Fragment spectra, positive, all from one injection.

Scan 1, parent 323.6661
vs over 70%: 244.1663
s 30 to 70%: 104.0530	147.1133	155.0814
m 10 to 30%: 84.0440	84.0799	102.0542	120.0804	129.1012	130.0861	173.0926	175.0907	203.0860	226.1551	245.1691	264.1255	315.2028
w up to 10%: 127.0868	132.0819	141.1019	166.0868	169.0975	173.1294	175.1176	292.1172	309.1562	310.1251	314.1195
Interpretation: Fragments with one fitting formula: 120.0804 C8H10N+, 102.0542 C4H8NO2+, 84.0799 C5H10N+, 84.0440 C4H6NO+. Often a marker: 120.0804 (phenylalanine immonium), 84.0799 (lysine or pipecolate immonium), 84.0440 (glutamate or glutamine fragment); isomers are possible. RT = 70 s

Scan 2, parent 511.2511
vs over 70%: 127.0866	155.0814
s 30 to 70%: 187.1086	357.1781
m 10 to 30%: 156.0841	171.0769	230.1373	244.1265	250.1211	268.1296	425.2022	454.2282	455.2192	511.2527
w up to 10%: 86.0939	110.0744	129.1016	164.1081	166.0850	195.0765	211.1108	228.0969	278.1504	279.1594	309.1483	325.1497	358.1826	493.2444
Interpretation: [M+H]+ of C22H34N6O8; a weak lead is CC(NC(=O)C1CCCN1C(=O)CNC(=O)C1CC(O)CN1C(=O)C1CCCN1C(=O)CN)C(=O)O or something close to it. RT = 70 s.
Assigned peaks: 127.0866 C6H11N2O+ | 129.1016 C6H13N2O+ | 155.0814 C7H11N2O2+ | 171.0769 C7H11N2O3+ | 187.1086 C8H15N2O3+ | 195.0765 C9H11N2O3+ | 211.1108 C15H15O+ | 228.0969 C9H14N3O4+ | 244.1265 C8H16N6O3+• | 268.1296 C12H18N3O4+ | 278.1504 C14H20N3O3+ | 325.1497 C14H21N4O5+ | 425.2022 C19H29N4O7+ (loss of C3H6N2O) | 454.2282 C20H32N5O7+ (loss of C2H3NO) | 511.2527 precursor
Possible structures for C22H34N6O8 [M+H]+ (probability): CC(NC(=O)C1CCCN1C(=O)CNC(=O)C1CC(O)CN1C(=O)C1CCCN1C(=O)CN)C(=O)O 0.67 | other 0.33

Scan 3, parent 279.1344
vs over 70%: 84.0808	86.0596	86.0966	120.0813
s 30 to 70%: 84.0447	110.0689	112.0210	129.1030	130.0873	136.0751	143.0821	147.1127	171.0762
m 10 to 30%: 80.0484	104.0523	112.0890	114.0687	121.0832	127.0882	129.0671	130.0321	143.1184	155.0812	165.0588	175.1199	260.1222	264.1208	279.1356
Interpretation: Tentative composition C14H19N2O4+. This scan alone may not settle the call. RT = 71 s.
Assigned peaks: 84.0447 C4H6NO+ | 84.0808 C5H10N+ | 86.0596 C4H8NO+ | 86.0966 C5H12N+ | 120.0813 C8H10N+ | 129.1030 C6H13N2O+ | 136.0751 C8H10NO+ | 143.0821 C6H11N2O2+ | 143.1184 C7H15N2O+ | 147.1127 C6H15N2O2+ | 155.0812 C7H11N2O2+ | 171.0762 C7H11N2O3+ | 279.1356 precursor
Possible structures for C14H18N2O4 [M+H]+ (probability): NC(Cc1ccccc1)C(=O)N1CC(O)CC1C(=O)O 0.25 | other 0.75

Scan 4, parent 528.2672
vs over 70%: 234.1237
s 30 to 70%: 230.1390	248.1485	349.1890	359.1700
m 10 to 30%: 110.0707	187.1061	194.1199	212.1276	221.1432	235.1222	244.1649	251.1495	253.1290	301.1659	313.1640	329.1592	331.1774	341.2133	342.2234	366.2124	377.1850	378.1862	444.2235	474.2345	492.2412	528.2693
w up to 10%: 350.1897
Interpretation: Likely formula C23H37N5O9 ([M+H]+, ion C23H38N5O9+). RT = 72 s.
Assigned peaks: 110.0707 C5H8N3+ | 212.1276 C11H18NO3+ | 234.1237 C12H16N3O2+ | 235.1222 C16H15N2+ | 244.1649 C11H22N3O3+ | 248.1485 C11H22NO5+ | 313.1640 C16H25O6+ | 329.1592 C16H25O7+ | 342.2234 C13H32N3O7+ | 359.1700 C17H27O8+ | 378.1862 C15H28N3O8+ | 474.2345 C23H32N5O6+ (loss of 3 H2O) | 528.2693 precursor
Possible structures for C23H37N5O9 [M+H]+ (probability): CC(C)CC(NCC(=O)C(O)C(O)C(O)CO)C(=O)NC(Cc1cnc[nH]1)C(=O)N1CCCC1C(=O)O (in silico) 0.17 | CCC(C)C(NCC(=O)C(O)C(O)C(O)CO)C(=O)NC(Cc1cnc[nH]1)C(=O)N1CCCC1C(=O)O (in silico) 0.03 | other 0.80

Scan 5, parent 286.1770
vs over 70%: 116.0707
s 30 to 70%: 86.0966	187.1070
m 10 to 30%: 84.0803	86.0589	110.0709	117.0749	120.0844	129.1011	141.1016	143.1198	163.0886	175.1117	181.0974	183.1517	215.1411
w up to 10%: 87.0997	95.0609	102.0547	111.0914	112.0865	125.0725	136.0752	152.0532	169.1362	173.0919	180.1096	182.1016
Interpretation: Likely formula C13H23N3O4 ([M+H]+, ion C13H24N3O4+). RT = 72 s.
Assigned peaks: 84.0803 C5H10N+ | 86.0966 C5H12N+ | 95.0609 C5H7N2+ | 102.0547 C4H8NO2+ | 110.0709 C5H8N3+ | 111.0914 C6H11N2+ | 112.0865 C5H10N3+ | 116.0707 C5H10NO2+ | 136.0752 C8H10NO+ | 141.1016 C7H13N2O+ | 173.0919 C7H13N2O3+ | 175.1117 C12H15O+ | 181.0974 C9H13N2O2+ | 187.1070 C8H15N2O3+ (loss of C5H9NO) | 215.1411 C13H17N3+•
Possible structures for C13H23N3O4 [M+H]+ (probability): CC(C)CC(N)C(=O)NCC(=O)N1CCCC1C(=O)O 0.22 | Val-Ala-Pro, CC(NC(=O)C(N)C(C)C)C(=O)N1CCCC1C(=O)O 0.08 | Gly-Leu-Pro, CC(C)CC(NC(=O)CN)C(=O)N1CCCC1C(=O)O 0.06 | Ile-Gly-Pro, CCC(C)C(N)C(=O)NCC(=O)N1CCCC1C(=O)O 0.06 | Gly-Ile-Pro, CCC(C)C(NC(=O)CN)C(=O)N1CCCC1C(=O)O 0.04 | other 0.54

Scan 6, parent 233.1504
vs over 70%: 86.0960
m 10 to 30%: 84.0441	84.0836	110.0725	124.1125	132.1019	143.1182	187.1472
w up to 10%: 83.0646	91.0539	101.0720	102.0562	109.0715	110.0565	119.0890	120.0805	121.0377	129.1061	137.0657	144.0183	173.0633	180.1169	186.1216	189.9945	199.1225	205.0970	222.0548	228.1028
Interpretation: Likely formula C10H20N2O4 ([M+H]+, ion C10H21N2O4+). Class: Carboxylic acids and derivatives. RT = 72 s.
Assigned peaks: 84.0441 C4H6NO+ | 86.0960 C5H12N+ | 91.0539 C7H7+ | 120.0805 C8H10N+ | 124.1125 C8H14N+ | 132.1019 C6H14NO2+ | 143.1182 C7H15N2O+ (loss of C3H6O3)

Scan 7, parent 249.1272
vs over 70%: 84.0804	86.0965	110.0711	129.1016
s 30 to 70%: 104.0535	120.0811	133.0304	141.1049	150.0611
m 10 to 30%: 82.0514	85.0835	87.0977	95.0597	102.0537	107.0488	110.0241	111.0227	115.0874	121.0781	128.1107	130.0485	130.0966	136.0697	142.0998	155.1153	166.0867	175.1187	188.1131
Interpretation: Likely formula C10H20N2O3S ([M+H]+, ion C10H21N2O3S+). RT = 74 s.
Assigned peaks: 84.0804 C5H10N+ | 86.0965 C5H12N+ | 95.0597 C5H7N2+ | 104.0535 C4H10NS+ | 107.0488 C7H7O+ | 110.0241 C5H4NO2+ | 115.0874 C5H11N2O+ | 120.0811 C8H10N+ | 129.1016 C6H13N2O+ | 166.0867 C9H12NO2+ (loss of CH9NOS)

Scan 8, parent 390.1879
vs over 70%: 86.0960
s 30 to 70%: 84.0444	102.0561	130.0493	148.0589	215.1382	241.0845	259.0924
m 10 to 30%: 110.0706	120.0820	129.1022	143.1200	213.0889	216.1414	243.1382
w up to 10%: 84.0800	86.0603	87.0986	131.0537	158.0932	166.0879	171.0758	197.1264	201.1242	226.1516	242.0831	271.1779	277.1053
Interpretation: [M+H]+ of C16H27N3O8; a weak lead is Leu-Glu-Glu, CC(C)CC(N)C(=O)NC(CCC(=O)O)C(=O)NC(CCC(=O)O)C(=O)O or something close to it. RT = 74 s.
Assigned peaks: 84.0444 C4H6NO+ | 84.0800 C5H10N+ | 86.0603 C4H8NO+ | 86.0960 C5H12N+ | 110.0706 C5H8N3+ | 129.1022 C6H13N2O+ | 130.0493 C5H8NO3+ | 171.0758 C7H11N2O3+ | 201.1242 C9H17N2O3+ | 213.0889 C12H11N3O+• | 215.1382 C10H19N2O3+ | 259.0924 C10H15N2O6+
Possible structures for C16H27N3O8 [M+H]+ (probability): Leu-Glu-Glu, CC(C)CC(N)C(=O)NC(CCC(=O)O)C(=O)NC(CCC(=O)O)C(=O)O 0.40 | Ile-Glu-Glu, CCC(C)C(N)C(=O)NC(CCC(=O)O)C(=O)NC(CCC(=O)O)C(=O)O 0.06 | other 0.54

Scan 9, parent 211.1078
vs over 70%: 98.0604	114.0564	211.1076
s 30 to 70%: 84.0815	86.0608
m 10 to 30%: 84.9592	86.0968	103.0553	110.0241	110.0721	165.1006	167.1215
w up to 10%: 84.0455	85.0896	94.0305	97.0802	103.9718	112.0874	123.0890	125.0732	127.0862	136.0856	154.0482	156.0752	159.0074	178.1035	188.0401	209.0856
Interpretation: Likely formula C10H14N2O3 ([M+H]+, ion C10H15N2O3+). This scan alone may not settle the call. RT = 74 s.
Assigned peaks: 84.0815 C5H10N+ | 86.0608 C4H8NO+ | 86.0968 C5H12N+ | 98.0604 C5H8NO+ | 110.0241 C5H4NO2+ | 127.0862 C6H11N2O+ (loss of C4H4O2) | 211.1076 precursor
Possible structures for C10H14N2O3 [M+H]+ (probability): Cyclic-Pro-hyp, O=C1C2CC(O)CN2C(=O)C2CCCN12 0.18 | other 0.82

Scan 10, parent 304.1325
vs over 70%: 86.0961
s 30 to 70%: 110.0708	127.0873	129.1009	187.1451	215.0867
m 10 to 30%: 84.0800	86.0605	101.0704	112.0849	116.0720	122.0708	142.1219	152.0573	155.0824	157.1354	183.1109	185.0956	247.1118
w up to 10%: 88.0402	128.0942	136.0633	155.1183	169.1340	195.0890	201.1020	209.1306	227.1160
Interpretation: Likely formula C12H21N3O4S ([M+H]+, ion C12H22N3O4S+). This scan alone may not settle the call. RT = 75 s.
Assigned peaks: 84.0800 C5H10N+ | 86.0605 C4H8NO+ | 86.0961 C5H12N+ | 88.0402 C3H6NO2+ | 101.0704 C4H9N2O+ | 110.0708 C5H8N3+ | 122.0708 C6H8N3+ | 127.0873 C6H11N2O+ | 142.1219 C8H16NO+ | 152.0573 C7H8N2O2+• | 155.1183 C8H15N2O+ | 169.1340 C9H17N2O+ | 185.0956 C11H11N3+• | 187.1451 C9H19N2O2+ | 201.1020 C12H13N2O+ | 247.1118 C10H19N2O3S+ (loss of C2H3NO)
Possible structures for C12H21N3O4S [M+H]+ (probability): Gly-Pro-Met, CSCCC(NC(=O)C1CCCN1C(=O)CN)C(=O)O 0.12 | other 0.88

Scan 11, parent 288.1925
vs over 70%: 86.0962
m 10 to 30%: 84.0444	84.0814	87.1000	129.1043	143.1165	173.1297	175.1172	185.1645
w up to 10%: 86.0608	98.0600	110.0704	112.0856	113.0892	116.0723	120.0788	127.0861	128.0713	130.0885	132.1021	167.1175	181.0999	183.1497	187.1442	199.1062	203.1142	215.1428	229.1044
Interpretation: Likely formula C13H25N3O4 ([M+H]+, ion C13H26N3O4+). Class: Carboxylic acids and derivatives. RT = 76 s.
Assigned peaks: 84.0444 C4H6NO+ | 84.0814 C5H10N+ | 86.0608 C4H8NO+ | 86.0962 C5H12N+ | 98.0600 C5H8NO+ | 110.0704 C5H8N3+ | 127.0861 C6H11N2O+ | 128.0713 C6H10NO2+ | 132.1021 C6H14NO2+ | 167.1175 C9H15N2O+ | 183.1497 C10H19N2O+ | 185.1645 C10H21N2O+ | 187.1442 C9H19N2O2+
Possible structures for C13H25N3O4 [M+H]+ (probability): Gly-Ile-Val, CCC(C)C(NC(=O)CN)C(=O)NC(C(=O)O)C(C)C 0.08 | Gly-Val-Ile, CCC(C)C(NC(=O)C(NC(=O)CN)C(C)C)C(=O)O 0.08 | Leu-Gly-Val, CC(C)CC(N)C(=O)NCC(=O)NC(C(=O)O)C(C)C 0.06 | Gly-Leu-Val, CC(C)CC(NC(=O)CN)C(=O)NC(C(=O)O)C(C)C 0.04 | Ile-Gly-Val, CCC(C)C(N)C(=O)NCC(=O)NC(C(=O)O)C(C)C 0.03 | other 0.71

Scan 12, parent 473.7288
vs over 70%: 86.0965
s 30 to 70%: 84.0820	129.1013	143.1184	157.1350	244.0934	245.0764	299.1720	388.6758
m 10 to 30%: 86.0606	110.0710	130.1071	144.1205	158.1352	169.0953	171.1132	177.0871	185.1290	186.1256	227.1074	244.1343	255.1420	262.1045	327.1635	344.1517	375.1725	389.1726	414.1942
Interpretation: Fragments with one fitting formula: 143.1184 C7H15N2O+, 110.0710 C5H8N3+, 86.0965 C5H12N+, 86.0606 C4H8NO+. Often a marker: 110.0710 (histidine immonium), 86.0965 (leucine or isoleucine immonium); isomers are possible. RT = 79 s

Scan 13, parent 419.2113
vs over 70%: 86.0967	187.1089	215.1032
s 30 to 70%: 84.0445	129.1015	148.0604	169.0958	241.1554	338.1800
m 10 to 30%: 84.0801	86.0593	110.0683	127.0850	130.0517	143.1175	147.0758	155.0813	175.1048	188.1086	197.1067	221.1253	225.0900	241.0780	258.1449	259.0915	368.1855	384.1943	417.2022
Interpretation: Fragments with one fitting formula: 147.0758 C5H11N2O3+, 86.0967 C5H12N+, 86.0593 C4H8NO+, 84.0801 C5H10N+, 84.0445 C4H6NO+. Often a marker: 86.0967 (leucine or isoleucine immonium), 84.0801 (lysine or pipecolate immonium), 84.0445 (glutamate or glutamine fragment); isomers are possible. RT = 80 s

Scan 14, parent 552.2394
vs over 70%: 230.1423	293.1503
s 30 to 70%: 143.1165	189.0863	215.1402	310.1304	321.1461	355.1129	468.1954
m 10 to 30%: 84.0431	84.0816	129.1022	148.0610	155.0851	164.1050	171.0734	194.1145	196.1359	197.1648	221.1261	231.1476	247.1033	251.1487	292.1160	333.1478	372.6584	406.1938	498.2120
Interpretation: Likely formula C22H37N3O13 ([M+H]+, ion C22H38N3O13+). This scan alone may not settle the call. RT = 80 s.
Assigned peaks: 84.0816 C5H10N+ | 129.1022 C6H13N2O+ | 148.0610 C5H10NO4+ | 155.0851 C12H11+ | 189.0863 C7H13N2O4+ | 197.1648 C11H21N2O+ | 215.1402 C13H17N3+• | 230.1423 C14H18N2O+• | 251.1487 C11H23O6+ | 292.1160 C15H18NO5+ | 293.1503 C15H21N2O4+ | 468.1954 C21H30N3O9+ (loss of CH8O4)

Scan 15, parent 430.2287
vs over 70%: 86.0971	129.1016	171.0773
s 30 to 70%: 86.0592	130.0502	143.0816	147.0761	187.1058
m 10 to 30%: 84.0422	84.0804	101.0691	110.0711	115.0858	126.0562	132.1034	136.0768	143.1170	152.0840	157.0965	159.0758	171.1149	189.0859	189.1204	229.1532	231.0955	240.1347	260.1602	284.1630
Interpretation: Likely formula C18H31N5O7 ([M+H]+, ion C18H32N5O7+). RT = 81 s.
Assigned peaks: 84.0804 C5H10N+ | 86.0592 C4H8NO+ | 86.0971 C5H12N+ | 110.0711 C5H8N3+ | 115.0858 C5H11N2O+ | 129.1016 C6H13N2O+ | 130.0502 C5H8NO3+ | 143.0816 C6H11N2O2+ | 143.1170 C7H15N2O+ | 147.0761 C5H11N2O3+ | 152.0840 C9H12O2+• | 157.0965 C7H13N2O2+ | 159.0758 C6H11N2O3+ | 189.0859 C7H13N2O4+ | 231.0955 C7H13N5O4+• | 240.1347 C11H18N3O3+ | 260.1602 C11H22N3O4+

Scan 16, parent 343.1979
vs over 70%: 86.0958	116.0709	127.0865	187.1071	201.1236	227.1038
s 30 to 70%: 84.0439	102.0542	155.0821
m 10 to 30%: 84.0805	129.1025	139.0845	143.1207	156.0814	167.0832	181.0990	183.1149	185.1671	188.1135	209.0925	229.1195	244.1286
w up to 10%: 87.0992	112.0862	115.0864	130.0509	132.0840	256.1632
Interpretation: Likely formula C15H26N4O5 ([M+H]+, ion C15H27N4O5+). RT = 82 s.
Assigned peaks: 84.0439 C4H6NO+ | 84.0805 C5H10N+ | 86.0958 C5H12N+ | 102.0542 C4H8NO2+ | 112.0862 C5H10N3+ | 115.0864 C5H11N2O+ | 116.0709 C5H10NO2+ | 127.0865 C6H11N2O+ | 129.1025 C6H13N2O+ | 155.0821 C7H11N2O2+ | 156.0814 C11H10N+ | 187.1071 C8H15N2O3+ | 201.1236 C9H17N2O3+ | 209.0925 C10H13N2O3+ | 227.1038 C13H13N3O+• | 229.1195 C13H15N3O+• | 244.1286 C10H18N3O4+ (loss of C5H9NO)

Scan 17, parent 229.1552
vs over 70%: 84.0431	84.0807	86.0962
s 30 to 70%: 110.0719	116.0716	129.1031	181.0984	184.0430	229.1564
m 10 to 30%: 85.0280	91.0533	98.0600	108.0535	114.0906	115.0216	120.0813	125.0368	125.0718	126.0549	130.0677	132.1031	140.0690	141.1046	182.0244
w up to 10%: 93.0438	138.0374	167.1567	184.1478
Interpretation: Tentative composition C11H21N2O3+. RT = 83 s.
Assigned peaks: 84.0807 C5H10N+ | 85.0280 C4H5O2+ | 86.0962 C5H12N+ | 91.0533 C7H7+ | 93.0438 C5H5N2+ | 98.0600 C5H8NO+ | 114.0906 C6H12NO+ | 120.0813 C8H10N+ | 125.0718 C6H9N2O+ | 126.0549 C6H8NO2+ | 129.1031 C6H13N2O+ | 229.1564 precursor

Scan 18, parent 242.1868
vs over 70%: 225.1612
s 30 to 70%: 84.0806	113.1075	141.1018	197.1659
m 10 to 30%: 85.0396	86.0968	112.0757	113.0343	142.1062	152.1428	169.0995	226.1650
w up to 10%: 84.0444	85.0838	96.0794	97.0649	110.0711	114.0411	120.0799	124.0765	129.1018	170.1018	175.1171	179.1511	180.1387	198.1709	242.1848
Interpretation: Likely formula C12H23N3O2 ([M+H]+, ion C12H24N3O2+). RT = 83 s.
Assigned peaks: 84.0444 C4H6NO+ | 84.0806 C5H10N+ | 85.0396 C3H5N2O+ | 86.0968 C5H12N+ | 110.0711 C5H8N3+ | 112.0757 C6H10NO+ | 113.0343 C4H5N2O2+ | 113.1075 C6H13N2+ | 129.1018 C6H13N2O+ | 141.1018 C7H13N2O+ | 152.1428 C10H18N+ (loss of C2H6N2O2) | 180.1387 C11H18NO+ (loss of CH6N2O) | 242.1848 precursor
Possible structures for C12H23N3O2 [M+H]+ (probability): 3-(4-aminobutyl)-6-(2-methylpropyl)piperazine-2,5-dione, CC(C)CC1NC(=O)C(CCCCN)NC1=O 0.40 | 3-(4-aminobutyl)-6-[(2S)-butan-2-yl]piperazine-2,5-dione, CCC(C)C1NC(=O)C(CCCCN)NC1=O (in silico) 0.10 | other 0.50

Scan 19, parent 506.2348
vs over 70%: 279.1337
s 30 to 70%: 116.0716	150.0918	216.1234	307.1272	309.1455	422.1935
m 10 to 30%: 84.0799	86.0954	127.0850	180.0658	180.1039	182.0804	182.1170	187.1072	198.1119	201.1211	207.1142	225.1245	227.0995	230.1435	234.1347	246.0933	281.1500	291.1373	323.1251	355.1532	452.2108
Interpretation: Tentative composition C21H36N3O11+. This scan alone may not settle the call. RT = 83 s.
Assigned peaks: 84.0799 C5H10N+ | 86.0954 C5H12N+ | 150.0918 C9H12NO+ | 180.0658 C9H10NO3+ | 182.0804 C9H12NO3+ | 182.1170 C10H16NO2+ | 187.1072 C8H15N2O3+ | 198.1119 C10H16NO3+ | 216.1234 C10H18NO4+ | 225.1245 C11H17N2O3+ | 234.1347 C10H20NO5+ | 246.0933 C5H16N3O8+ | 279.1337 C14H19N2O4+ | 281.1500 C14H21N2O4+ | 309.1455 C15H21N2O5+ | 355.1532 C19H21N3O4+• | 422.1935 C20H28N3O7+ (loss of CH8O4) | 452.2108 C19H34NO11+ (loss of C2H2N2)

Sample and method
Acquired on: maXis
Study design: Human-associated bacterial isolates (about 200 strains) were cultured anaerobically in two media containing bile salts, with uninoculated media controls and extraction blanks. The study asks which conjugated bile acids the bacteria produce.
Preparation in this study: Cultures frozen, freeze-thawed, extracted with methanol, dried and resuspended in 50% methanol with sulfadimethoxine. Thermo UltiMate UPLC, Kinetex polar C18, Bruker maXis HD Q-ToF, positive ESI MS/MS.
Sample: method: polar C18 reverse phase, positive ESI, maXis Q-ToF; extract: methanol; medium: reinforced clostridial medium with bile salts; run type: medium control; time: 72 h anaerobic incubation; strain: Propionibacterium acnes HL030PA2
Data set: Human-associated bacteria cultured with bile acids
